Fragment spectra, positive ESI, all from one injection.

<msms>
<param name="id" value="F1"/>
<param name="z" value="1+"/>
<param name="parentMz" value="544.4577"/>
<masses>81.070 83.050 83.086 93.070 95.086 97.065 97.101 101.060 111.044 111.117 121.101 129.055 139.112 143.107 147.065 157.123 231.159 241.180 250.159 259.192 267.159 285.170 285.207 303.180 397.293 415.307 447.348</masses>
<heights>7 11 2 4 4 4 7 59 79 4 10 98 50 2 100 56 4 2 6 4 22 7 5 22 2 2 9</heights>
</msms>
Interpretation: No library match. Formula candidates: C31H62NO6+, score 0.89. Top candidate: [M+NH4]+ of C31H58O6. If C31H62NO6+: fragment formulas: 303.180 C15H27O6+, 285.207 C16H29O4+, 285.170 C15H25O5+, 267.159 C15H23O4+, 231.159 C12H23O4+, 157.123 C9H17O2+, 147.065 C6H11O4+, 139.112 C9H15O+, 129.055 C6H9O3+, 121.101 C9H13+, 111.117 C8H15+, 111.044 C6H7O2+, 101.060 C5H9O2+, 97.101 C7H13+, 97.065 C6H9O+, 95.086 C7H11+, 83.050 C5H7O+, 81.070 C6H9+. RT = 13.0 min

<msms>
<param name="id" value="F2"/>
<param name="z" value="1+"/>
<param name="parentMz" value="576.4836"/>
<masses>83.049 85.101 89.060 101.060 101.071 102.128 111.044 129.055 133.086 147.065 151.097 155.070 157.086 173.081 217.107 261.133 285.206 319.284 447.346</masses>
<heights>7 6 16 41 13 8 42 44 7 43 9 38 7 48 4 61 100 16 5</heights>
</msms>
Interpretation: Ion formula probably C32H66NO7+. This ion alone may not settle the call. Confidence 0.65. RT = 13.1 min.
Assigned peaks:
m/z 83.049 C5H7O+
m/z 85.101 C6H13+
m/z 101.060 C5H9O2+
m/z 102.128 C6H16N+
m/z 111.044 C6H7O2+
m/z 129.055 C6H9O3+
m/z 147.065 C6H11O4+
m/z 151.097 C6H15O4+
m/z 155.070 C8H11O3+
m/z 157.086 C8H13O3+
m/z 173.081 C8H13O4+
m/z 261.133 C12H21O6+
m/z 285.206 C16H29O4+
m/z 319.284 C18H39O4+

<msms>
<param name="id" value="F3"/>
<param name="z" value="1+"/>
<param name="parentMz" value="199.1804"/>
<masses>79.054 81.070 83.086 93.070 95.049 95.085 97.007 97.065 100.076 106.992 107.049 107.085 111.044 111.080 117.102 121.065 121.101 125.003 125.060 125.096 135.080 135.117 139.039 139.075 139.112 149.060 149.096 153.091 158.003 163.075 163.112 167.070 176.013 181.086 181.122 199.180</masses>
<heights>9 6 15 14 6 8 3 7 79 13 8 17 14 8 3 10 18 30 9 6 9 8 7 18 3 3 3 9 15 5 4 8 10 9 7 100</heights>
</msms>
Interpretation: Ion C11H23N2O+, likely [M+H]+ of C11H22N2O; structure open. This scan alone may not settle the call. Confidence 0.75. RT = 13.6 min.
Assigned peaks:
m/z 79.054 C6H7+
m/z 81.070 C6H9+
m/z 83.086 C6H11+
m/z 93.070 C7H9+
m/z 95.049 C6H7O+
m/z 95.085 C7H11+
m/z 97.065 C6H9O+
m/z 100.076 C5H10NO+ (loss of C6H13N)
m/z 107.049 C7H7O+ (loss of C4H16N2)
m/z 107.085 C8H11+ (loss of C3H12N2O)
m/z 111.080 C7H11O+ (loss of C4H12N2)
m/z 117.102 C5H13N2O+ (loss of C6H10)
m/z 121.101 C9H13+ (loss of C2H10N2O)
m/z 125.096 C8H13O+ (loss of C3H10N2)
m/z 135.117 C10H15+ (loss of CH8N2O)
m/z 139.112 C9H15O+ (loss of C2H8N2)
m/z 199.180 C11H23N2O+ precursor

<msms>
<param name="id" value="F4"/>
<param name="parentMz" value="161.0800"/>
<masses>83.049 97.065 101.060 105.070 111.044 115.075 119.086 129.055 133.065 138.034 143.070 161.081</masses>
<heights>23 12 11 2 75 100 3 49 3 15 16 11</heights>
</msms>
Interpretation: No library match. No formula scored well. Mass differences fit H2O to 143.070, CH4O to 129.055, CH2O2 to 115.075, CH2O2 + H2O to 97.065. Small ions: 143.070 C7H11O3+, 129.055 C6H9O3+, 115.075 C6H11O2+, 101.060 C5H9O2+, 97.065 C6H9O+, 83.049 C5H7O+. RT = 13.4 min

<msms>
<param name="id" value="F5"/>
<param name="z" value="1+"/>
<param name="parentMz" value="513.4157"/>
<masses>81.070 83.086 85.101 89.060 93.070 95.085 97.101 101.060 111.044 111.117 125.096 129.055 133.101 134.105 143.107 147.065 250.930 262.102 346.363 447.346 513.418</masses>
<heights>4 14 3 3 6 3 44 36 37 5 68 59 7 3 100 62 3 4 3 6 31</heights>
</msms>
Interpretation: Ion formula probably C30H57O6+. This ion alone may not settle the call. Confidence 0.86. RT = 12.7 min.
Assigned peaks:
m/z 81.070 C6H9+
m/z 83.086 C6H11+
m/z 93.070 C7H9+
m/z 97.101 C7H13+
m/z 101.060 C5H9O2+
m/z 111.044 C6H7O2+
m/z 111.117 C8H15+
m/z 125.096 C8H13O+
m/z 129.055 C6H9O3+
m/z 133.101 C10H13+
m/z 143.107 C8H15O2+
m/z 147.065 C6H11O4+
m/z 447.346 C28H47O4+ (loss of C2H10O2)
m/z 513.418 C30H57O6+ precursor

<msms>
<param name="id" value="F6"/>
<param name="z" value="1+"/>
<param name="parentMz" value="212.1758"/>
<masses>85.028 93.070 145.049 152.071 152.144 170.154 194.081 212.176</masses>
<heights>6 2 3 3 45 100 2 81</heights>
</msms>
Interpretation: Ion C11H22N3O+, likely [M+H]+ of C11H21N3O; structure open. Confidence 0.80. RT = 13.9 min.
Assigned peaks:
m/z 152.144 C10H18N+ (loss of CH4N2O)
m/z 170.154 C10H20NO+ (loss of CH2N2)
m/z 212.176 C11H22N3O+ precursor

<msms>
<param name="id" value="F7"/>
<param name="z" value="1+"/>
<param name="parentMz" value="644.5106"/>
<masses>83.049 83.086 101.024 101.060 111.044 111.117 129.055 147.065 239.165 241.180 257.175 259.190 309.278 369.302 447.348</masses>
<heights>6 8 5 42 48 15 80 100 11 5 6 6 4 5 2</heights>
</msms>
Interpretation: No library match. Formula candidates: C36H70NO8+, score 0.70. If C36H70NO8+: peaks explained: 309.278 C20H37O2+, 259.190 C14H27O4+, 257.175 C14H25O4+, 241.180 C14H25O3+, 239.165 C14H23O3+, 147.065 C6H11O4+, 129.055 C6H9O3+, 111.117 C8H15+, 111.044 C6H7O2+, 101.060 C5H9O2+, 101.024 C4H5O3+, 83.086 C6H11+, 83.049 C5H7O+. RT = 13.0 min

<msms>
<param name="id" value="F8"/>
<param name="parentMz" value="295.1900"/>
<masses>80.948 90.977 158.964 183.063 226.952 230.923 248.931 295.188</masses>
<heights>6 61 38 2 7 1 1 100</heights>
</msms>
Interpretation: Likely inorganic or metal-containing ion. Confidence 0.80. RT = 13.1 min

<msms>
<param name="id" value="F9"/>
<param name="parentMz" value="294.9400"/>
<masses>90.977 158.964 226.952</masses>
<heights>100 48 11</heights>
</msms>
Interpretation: Likely inorganic or metal-containing ion. Confidence 0.80. RT = 12.9 min

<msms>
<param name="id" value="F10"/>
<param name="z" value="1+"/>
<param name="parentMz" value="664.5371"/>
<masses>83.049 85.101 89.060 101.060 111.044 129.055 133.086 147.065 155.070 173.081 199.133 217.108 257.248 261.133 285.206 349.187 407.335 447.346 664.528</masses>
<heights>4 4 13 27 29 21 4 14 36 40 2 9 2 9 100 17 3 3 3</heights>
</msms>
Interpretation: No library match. Formula candidates: C36H74NO9+, score 0.36. Small ions: 173.081 C8H13O4+, 155.070 C8H11O3+, 147.065 C6H11O4+, 129.055 C6H9O3+, 111.044 C6H7O2+, 101.060 C5H9O2+, 89.060 C4H9O2+. RT = 12.9 min

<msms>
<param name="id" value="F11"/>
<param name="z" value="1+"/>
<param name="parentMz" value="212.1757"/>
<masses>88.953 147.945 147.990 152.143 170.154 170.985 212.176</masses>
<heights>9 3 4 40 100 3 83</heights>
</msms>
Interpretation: Ion C11H22N3O+, likely [M+H]+ of C11H21N3O; structure open. Confidence 0.81. RT = 13.3 min.
Assigned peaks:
m/z 152.143 C10H18N+ (loss of CH4N2O)
m/z 170.154 C10H20NO+ (loss of CH2N2)
m/z 212.176 C11H22N3O+ precursor

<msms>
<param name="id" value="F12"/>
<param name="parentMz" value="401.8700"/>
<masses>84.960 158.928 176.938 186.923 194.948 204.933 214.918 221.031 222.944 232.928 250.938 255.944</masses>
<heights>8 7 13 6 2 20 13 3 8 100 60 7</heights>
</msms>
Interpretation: Likely inorganic or metal-containing ion. Confidence 0.80. RT = 13.2 min

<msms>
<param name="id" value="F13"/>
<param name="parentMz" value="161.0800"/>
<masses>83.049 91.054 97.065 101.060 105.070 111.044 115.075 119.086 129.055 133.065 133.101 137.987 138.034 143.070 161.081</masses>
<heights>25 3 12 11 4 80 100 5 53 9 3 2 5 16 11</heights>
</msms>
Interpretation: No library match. No formula scored well. Mass differences fit H2O to 143.070, CH4O to 129.055, CH2O2 to 115.075, CH2O2 + H2O to 97.065. Small ions: 143.070 C7H11O3+, 129.055 C6H9O3+, 115.075 C6H11O2+, 101.060 C5H9O2+, 97.065 C6H9O+, 83.049 C5H7O+. RT = 13.9 min

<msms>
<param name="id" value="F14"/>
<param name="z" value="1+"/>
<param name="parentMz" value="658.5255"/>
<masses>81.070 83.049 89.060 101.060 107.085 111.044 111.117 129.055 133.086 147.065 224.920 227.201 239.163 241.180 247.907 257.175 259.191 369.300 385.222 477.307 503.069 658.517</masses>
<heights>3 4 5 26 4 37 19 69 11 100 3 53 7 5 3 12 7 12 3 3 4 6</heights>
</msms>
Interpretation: Ion formula probably C37H72NO8+. Confidence 0.55. RT = 12.9 min.
Assigned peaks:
m/z 101.060 C5H9O2+
m/z 111.044 C6H7O2+
m/z 111.117 C8H15+
m/z 129.055 C6H9O3+
m/z 147.065 C6H11O4+
m/z 227.201 C14H27O2+
m/z 239.163 C14H23O3+
m/z 241.180 C14H25O3+
m/z 257.175 C14H25O4+
m/z 259.191 C14H27O4+
m/z 369.300 C22H41O4+

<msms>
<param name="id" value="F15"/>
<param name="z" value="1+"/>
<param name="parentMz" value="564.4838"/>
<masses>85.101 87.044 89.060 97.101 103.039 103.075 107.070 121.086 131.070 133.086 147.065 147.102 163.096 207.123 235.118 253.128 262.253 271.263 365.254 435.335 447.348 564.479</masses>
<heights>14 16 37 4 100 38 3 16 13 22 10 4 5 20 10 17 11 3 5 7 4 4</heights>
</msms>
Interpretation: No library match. Formula candidates: C31H66NO7+, score 0.75. Top candidate: [M+NH4]+ of C31H62O7. If C31H66NO7+: peaks explained: 365.254 C18H37O7+, 262.253 C18H32N+, 253.128 C10H21O7+, 235.118 C10H19O6+, 207.123 C9H19O5+, 163.096 C7H15O4+, 147.065 C6H11O4+, 131.070 C6H11O3+, 121.086 C5H13O3+, 103.075 C5H11O2+, 103.039 C4H7O3+, 97.101 C7H13+, 87.044 C4H7O2+, 85.101 C6H13+. RT = 13.0 min

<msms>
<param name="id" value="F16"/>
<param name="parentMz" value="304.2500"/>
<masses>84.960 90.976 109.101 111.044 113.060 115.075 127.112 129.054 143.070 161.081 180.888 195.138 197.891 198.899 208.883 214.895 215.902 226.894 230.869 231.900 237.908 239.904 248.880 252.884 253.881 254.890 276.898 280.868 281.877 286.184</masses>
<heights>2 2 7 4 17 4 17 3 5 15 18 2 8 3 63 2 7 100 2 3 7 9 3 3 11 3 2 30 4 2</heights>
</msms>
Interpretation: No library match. No formula scored well. Small ions: 161.081 C7H13O4+, 127.112 C8H15O+. RT = 13.4 min

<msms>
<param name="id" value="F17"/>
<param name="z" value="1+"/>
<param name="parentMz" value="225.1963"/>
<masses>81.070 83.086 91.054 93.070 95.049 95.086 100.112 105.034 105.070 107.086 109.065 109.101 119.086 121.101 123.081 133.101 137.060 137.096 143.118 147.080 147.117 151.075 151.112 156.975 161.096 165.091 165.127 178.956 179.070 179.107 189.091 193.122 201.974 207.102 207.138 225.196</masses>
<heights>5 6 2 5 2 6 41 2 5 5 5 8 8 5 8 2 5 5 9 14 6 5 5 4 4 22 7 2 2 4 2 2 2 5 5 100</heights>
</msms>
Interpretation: Likely Dicyclohexylurea, O=C(NC1CCCCC1)NC1CCCCC1 or a close isomer (C13H24N2O, [M+H]+). Confidence 0.81. RT = 13.6 min.
Possible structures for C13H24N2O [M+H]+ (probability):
Dicyclohexylurea, O=C(NC1CCCCC1)NC1CCCCC1, p=43%
something else, p=57%
Assigned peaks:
m/z 81.070 C6H9+
m/z 83.086 C6H11+
m/z 91.054 C7H7+
m/z 93.070 C7H9+
m/z 95.049 C6H7O+
m/z 95.086 C7H11+
m/z 100.112 C6H14N+
m/z 105.034 C7H5O+
m/z 105.070 C8H9+
m/z 107.086 C8H11+
m/z 109.065 C7H9O+
m/z 109.101 C8H13+
m/z 119.086 C9H11+
m/z 121.101 C9H13+
m/z 123.081 C8H11O+
m/z 133.101 C10H13+ (loss of C3H12N2O)
m/z 137.096 C9H13O+ (loss of C4H12N2)
m/z 143.118 C7H15N2O+ (loss of C6H10)
m/z 147.117 C11H15+ (loss of C2H10N2O)
m/z 151.112 C10H15O+ (loss of C3H10N2)
m/z 165.127 C11H17O+ (loss of C2H8N2)
m/z 225.196 C13H25N2O+ precursor

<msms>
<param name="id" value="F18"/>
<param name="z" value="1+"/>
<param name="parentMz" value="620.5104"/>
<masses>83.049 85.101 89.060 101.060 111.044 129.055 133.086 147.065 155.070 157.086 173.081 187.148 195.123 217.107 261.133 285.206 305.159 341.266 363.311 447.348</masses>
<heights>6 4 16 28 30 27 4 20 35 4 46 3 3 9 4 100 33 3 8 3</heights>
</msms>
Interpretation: Ion formula probably C34H70NO8+. This spectrum alone may not be enough to confirm it. Confidence 0.60. RT = 12.9 min.
Possible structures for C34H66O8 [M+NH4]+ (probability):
CCCCCCCCCCCC(=O)OCCOCCOCCOCCOCCOC(=O)CCCCCCCCCCC, p=30%
something else, p=70%
Assigned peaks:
m/z 83.049 C5H7O+
m/z 101.060 C5H9O2+
m/z 111.044 C6H7O2+
m/z 129.055 C6H9O3+
m/z 147.065 C6H11O4+
m/z 155.070 C8H11O3+
m/z 173.081 C8H13O4+
m/z 217.107 C10H17O5+
m/z 285.206 C16H29O4+
m/z 305.159 C14H25O7+
m/z 363.311 C20H43O5+

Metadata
Source given for the study: environmental samples
MS platform: Q Exactive
Extract: solid-phase extraction (PPL)
Setting: coral reef, Moorea
Material: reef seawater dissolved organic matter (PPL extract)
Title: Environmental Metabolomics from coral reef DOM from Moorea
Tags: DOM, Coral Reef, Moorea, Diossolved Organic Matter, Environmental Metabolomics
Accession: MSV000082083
